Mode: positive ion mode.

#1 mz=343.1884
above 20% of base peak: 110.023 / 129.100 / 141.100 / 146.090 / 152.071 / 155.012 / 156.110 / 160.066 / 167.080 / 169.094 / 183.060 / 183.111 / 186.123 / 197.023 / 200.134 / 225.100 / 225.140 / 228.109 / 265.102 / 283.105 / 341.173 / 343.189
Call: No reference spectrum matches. No confident formula. Small ions: 110.023 C5H4NO2+. RT 2.2 min.

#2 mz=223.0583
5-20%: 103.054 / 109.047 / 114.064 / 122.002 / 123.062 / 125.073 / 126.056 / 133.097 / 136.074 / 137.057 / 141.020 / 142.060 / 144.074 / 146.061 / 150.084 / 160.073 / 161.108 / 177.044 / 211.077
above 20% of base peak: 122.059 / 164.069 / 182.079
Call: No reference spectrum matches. No confident formula. Small ions: 103.054 C8H7+. RT 2.9 min.

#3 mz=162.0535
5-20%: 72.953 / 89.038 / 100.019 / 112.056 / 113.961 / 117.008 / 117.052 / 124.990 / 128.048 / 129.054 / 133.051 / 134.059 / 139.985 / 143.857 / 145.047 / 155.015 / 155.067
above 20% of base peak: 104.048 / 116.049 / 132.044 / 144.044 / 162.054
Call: Ion C9H8NO2+, likely [M+H]+ of C9H7NO2; structure open. A better scan would help confirm this. Confidence 0.73. RT 3.0 min.
Structure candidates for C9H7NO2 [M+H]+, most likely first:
2,8-Quinolinediol, O=c1ccc2cccc(O)c2[nH]1: 8%
Quinoline-4,8-diol, Oc1ccnc2c(O)cccc12: 3%
3-hydroxy-1H-quinolin-2-one, O=c1[nH]c2ccccc2cc1O: 3%
other: 86%
Peaks:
162.054 C9H8NO2+ precursor
144.044 C9H6NO+ (loss of H2O)
134.059 C8H8NO+ (loss of CO)
132.044 C8H6NO+ (loss of CH2O)
116.049 C8H6N+ (loss of CH2O2)
89.038 C7H5+ (loss of C2H3NO2)

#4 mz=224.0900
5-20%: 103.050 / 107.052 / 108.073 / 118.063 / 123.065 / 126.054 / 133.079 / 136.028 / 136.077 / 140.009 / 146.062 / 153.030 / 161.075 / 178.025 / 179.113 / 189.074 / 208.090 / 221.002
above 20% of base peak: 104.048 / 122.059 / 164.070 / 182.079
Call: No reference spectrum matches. Formula candidates: C11H14NO4+, score 0.32. Precursor loses C2H2O to 182.079, C2H4O2 to 164.070. RT 3.0 min.

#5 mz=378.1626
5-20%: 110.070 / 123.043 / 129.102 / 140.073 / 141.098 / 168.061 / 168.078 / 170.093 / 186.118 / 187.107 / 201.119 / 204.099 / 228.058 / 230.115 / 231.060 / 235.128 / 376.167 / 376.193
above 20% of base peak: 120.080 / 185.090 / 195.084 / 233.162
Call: Ion formula probably C18H24N3O6+. A better scan would help confirm this. Confidence 0.63. RT 3.1 min.
Peaks:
235.128 C9H19N2O5+
233.162 C14H21N2O+
231.060 C8H11N2O6+
187.107 C8H15N2O3+
168.061 C3H10N3O5+
129.102 C6H13N2O+
123.043 C7H7O2+
120.080 C8H10N+
110.070 C5H8N3+

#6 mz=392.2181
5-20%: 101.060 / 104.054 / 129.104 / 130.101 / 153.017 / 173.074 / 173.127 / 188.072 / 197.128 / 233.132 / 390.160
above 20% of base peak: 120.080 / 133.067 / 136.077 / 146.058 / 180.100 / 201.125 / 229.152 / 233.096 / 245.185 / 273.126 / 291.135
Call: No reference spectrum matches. Formula candidates: C20H30N3O5+, score 0.12. Small ions: 136.077 C8H10NO+, 120.080 C8H10N+, 101.060 C5H9O2+. RT 3.4 min.

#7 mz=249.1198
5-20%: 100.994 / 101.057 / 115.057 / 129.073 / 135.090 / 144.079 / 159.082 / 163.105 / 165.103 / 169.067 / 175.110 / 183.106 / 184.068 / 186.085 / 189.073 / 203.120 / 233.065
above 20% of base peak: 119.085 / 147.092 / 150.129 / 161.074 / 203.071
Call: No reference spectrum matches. No confident formula. Small ions: 119.085 C9H11+. RT 3.7 min.

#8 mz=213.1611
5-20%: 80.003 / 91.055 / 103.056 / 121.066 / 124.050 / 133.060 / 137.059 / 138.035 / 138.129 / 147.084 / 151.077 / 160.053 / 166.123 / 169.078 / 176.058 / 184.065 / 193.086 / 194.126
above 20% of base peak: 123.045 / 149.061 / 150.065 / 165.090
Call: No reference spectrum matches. No confident formula. Precursor loses C2H5NO2 to 138.129. Small ions: 166.123 C10H16NO+, 91.055 C7H7+. RT 3.7 min.

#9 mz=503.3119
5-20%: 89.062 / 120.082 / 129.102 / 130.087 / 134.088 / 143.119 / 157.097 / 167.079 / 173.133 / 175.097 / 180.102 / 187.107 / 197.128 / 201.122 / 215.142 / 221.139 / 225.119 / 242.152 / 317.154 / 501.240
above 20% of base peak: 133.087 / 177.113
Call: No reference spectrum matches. No confident formula. Small ions: 173.133 C13H17+, 130.087 C6H12NO2+. RT 3.8 min.

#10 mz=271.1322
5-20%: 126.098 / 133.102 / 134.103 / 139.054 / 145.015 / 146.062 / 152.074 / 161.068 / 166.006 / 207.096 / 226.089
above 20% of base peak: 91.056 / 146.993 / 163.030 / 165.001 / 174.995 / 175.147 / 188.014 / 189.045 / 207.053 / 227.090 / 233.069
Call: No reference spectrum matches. No confident formula. Small ions: 133.102 C10H13+. RT 3.8 min.

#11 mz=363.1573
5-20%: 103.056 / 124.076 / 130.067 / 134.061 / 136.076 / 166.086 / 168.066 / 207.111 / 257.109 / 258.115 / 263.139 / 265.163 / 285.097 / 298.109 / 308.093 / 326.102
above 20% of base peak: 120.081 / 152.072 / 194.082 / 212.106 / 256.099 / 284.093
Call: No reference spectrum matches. No confident formula. Small ions: 136.076 C8H10NO+, 120.081 C8H10N+. RT 3.9 min.

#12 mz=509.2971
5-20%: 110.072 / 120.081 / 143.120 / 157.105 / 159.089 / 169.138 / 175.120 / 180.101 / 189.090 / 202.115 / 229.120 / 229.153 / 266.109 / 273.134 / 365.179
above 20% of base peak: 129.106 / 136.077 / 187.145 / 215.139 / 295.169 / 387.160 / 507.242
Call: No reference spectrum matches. No confident formula. Small ions: 120.081 C8H10N+. RT 4.0 min.

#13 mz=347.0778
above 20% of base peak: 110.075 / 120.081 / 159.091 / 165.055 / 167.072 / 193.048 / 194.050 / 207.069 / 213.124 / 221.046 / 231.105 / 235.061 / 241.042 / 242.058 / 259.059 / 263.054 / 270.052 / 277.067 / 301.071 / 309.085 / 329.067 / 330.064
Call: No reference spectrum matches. No confident formula. Precursor loses H2O to 329.067, CH2O2 to 301.071. Small ions: 120.081 C8H10N+. RT 4.1 min.

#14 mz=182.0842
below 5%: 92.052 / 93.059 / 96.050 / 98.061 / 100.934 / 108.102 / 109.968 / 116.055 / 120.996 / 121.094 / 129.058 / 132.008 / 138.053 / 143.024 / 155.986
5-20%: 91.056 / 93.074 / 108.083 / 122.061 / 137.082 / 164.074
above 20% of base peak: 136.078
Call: Ion formula probably C6H16NO3S+. Confidence 0.63. RT 4.3 min.
Peaks:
164.074 C6H14NO2S+ (loss of H2O)
136.078 C5H14NOS+ (loss of CH2O2)

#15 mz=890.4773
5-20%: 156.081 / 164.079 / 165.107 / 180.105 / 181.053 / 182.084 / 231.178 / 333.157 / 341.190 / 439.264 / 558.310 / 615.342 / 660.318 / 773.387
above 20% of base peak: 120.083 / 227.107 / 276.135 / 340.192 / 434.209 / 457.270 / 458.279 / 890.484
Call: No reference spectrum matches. No confident formula. Small ions: 156.081 C11H10N+. RT 4.3 min.

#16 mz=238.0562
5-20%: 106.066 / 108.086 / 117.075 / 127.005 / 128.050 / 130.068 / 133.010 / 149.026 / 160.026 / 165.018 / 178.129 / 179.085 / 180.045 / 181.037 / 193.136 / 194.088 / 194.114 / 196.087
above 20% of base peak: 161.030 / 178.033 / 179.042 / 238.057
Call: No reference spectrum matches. No confident formula. Precursor loses C2H4O2 to 178.033. RT 4.3 min.

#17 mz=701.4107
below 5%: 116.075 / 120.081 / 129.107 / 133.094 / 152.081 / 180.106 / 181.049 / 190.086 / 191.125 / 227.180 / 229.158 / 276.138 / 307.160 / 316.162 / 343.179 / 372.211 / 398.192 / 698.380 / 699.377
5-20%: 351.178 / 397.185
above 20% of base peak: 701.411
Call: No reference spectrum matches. No confident formula. Small ions: 120.081 C8H10N+. RT 4.3 min.

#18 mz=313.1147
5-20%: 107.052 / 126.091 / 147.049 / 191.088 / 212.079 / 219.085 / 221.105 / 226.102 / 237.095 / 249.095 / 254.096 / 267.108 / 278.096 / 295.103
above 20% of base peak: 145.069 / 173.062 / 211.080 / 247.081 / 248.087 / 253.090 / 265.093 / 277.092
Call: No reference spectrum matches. No confident formula. Precursor loses H2O to 295.103, 2 H2O to 277.092, CH2O2 to 267.108. RT 4.4 min.

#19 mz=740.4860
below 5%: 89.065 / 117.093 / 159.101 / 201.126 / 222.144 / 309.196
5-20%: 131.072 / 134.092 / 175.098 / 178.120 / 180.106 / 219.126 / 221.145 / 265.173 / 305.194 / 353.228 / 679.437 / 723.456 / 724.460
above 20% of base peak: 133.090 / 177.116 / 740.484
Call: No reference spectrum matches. Formula candidates: C40H71NO9P+, score 0.39. Precursor loses NH3 to 723.456. RT 4.4 min.

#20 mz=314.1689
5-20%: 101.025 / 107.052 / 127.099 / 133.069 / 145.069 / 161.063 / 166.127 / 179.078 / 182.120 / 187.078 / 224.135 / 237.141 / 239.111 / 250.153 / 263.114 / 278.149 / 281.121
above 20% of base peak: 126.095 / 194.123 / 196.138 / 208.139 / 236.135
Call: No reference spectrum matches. No confident formula. Precursor loses 2 H2O to 278.149, CH2O2 + H2O to 250.153. RT 4.5 min.

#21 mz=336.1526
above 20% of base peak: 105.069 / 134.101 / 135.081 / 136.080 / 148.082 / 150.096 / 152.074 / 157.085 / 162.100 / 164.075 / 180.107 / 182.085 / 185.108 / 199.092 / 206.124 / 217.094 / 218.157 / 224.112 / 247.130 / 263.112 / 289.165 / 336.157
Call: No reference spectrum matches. No confident formula. Small ions: 135.081 C9H11O+. RT 4.5 min.

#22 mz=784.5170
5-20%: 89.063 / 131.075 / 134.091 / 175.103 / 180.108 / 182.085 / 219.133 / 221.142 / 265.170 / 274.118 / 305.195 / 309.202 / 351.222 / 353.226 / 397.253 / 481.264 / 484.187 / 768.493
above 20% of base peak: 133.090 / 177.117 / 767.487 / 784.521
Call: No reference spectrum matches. No confident formula. Precursor loses NH3 to 767.487. RT 4.5 min.

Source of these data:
The study covers: Homo sapiens, Rattus norvegicus
MS platform: maXis
Preparation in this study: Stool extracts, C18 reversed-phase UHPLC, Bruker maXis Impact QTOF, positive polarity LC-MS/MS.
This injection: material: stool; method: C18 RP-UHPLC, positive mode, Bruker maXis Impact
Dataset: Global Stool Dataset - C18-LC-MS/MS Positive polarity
Keywords: Stool
